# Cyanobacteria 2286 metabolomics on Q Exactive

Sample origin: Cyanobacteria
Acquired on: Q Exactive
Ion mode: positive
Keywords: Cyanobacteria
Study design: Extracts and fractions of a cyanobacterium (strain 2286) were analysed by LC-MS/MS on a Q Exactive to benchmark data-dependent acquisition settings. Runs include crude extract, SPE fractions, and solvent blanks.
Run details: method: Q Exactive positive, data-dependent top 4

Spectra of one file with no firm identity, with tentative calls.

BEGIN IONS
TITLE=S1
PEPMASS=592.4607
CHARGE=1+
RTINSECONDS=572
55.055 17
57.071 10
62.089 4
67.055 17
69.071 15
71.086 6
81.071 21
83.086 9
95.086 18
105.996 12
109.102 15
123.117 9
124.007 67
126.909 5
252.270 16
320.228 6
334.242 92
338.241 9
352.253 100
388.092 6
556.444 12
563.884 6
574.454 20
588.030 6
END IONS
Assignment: Tentatively CC(C)CCCCCCCCCCCC(O)C(CS(=O)(=O)O)NC(=O)C(O)CCCCCCCCCCC(C)C or a related isomer (C32H65NO6S, [M+H]+).
Structure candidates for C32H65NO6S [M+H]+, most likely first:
- CC(C)CCCCCCCCCCCC(O)C(CS(=O)(=O)O)NC(=O)C(O)CCCCCCCCCCC(C)C (0.35)
- CCCCCCCCCCCCCCC(O)C(CS(=O)(=O)O)NC(=O)C(O)CCCCCCCCCCCCC (0.12)
- not listed (0.53)
Peak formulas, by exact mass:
- 55.055 = C4H7+
- 57.071 = C4H9+
- 67.055 = C5H7+
- 69.071 = C5H9+
- 71.086 = C5H11+
- 81.071 = C6H9+
- 83.086 = C6H11+
- 95.086 = C7H11+
- 105.996 = C2H4NO2S+
- 109.102 = C8H13+
- 123.117 = C9H15+
- 124.007 = C2H6NO3S+
- 252.270 = C17H34N+
- 320.228 = C16H34NO3S+
- 334.242 = C17H36NO3S+
- 352.253 = C17H38NO4S+
- 556.444 = C32H62NO4S+ (loss of 2 H2O)
- 574.454 = C32H64NO5S+ (loss of H2O)

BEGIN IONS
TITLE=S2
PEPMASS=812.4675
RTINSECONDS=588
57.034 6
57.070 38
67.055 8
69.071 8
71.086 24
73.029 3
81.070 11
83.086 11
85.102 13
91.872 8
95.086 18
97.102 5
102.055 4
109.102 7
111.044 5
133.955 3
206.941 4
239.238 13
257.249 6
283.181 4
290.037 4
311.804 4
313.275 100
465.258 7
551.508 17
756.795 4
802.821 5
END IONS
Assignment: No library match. No confident formula. Low-mass fragments fit 109.102 C8H13+, 95.086 C7H11+, 85.102 C6H13+, 83.086 C6H11+, 81.070 C6H9+, 71.086 C5H11+, 69.071 C5H9+, 67.055 C5H7+, 57.070 C4H9+, 57.034 C3H5O+.

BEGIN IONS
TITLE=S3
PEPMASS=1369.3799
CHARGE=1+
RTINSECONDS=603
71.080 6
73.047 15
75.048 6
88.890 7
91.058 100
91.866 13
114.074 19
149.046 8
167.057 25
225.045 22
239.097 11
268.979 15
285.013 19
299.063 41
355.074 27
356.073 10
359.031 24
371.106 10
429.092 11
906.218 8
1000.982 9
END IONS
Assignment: Reads as siloxane background ion.

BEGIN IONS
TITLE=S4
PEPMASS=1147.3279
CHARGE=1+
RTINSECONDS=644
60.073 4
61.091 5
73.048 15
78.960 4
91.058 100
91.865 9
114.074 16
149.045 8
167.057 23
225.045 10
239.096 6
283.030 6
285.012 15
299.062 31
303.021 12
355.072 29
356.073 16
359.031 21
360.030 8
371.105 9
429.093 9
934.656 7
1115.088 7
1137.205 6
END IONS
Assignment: Reads as siloxane background ion.

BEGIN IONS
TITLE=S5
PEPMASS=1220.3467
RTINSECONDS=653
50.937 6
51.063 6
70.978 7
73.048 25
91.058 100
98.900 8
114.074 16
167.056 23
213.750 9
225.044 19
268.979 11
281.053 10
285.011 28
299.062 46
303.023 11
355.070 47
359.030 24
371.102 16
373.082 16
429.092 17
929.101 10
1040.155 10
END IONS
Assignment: Reads as siloxane background ion.
